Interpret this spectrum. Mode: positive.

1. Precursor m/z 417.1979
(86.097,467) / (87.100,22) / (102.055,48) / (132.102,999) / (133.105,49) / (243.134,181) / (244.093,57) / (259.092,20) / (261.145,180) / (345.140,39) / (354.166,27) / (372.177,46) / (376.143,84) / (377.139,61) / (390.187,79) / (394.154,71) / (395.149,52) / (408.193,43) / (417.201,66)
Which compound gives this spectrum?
Tentative composition C17H29N4O8+. Collision energy 10.

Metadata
Study organism: Homo sapiens
Study: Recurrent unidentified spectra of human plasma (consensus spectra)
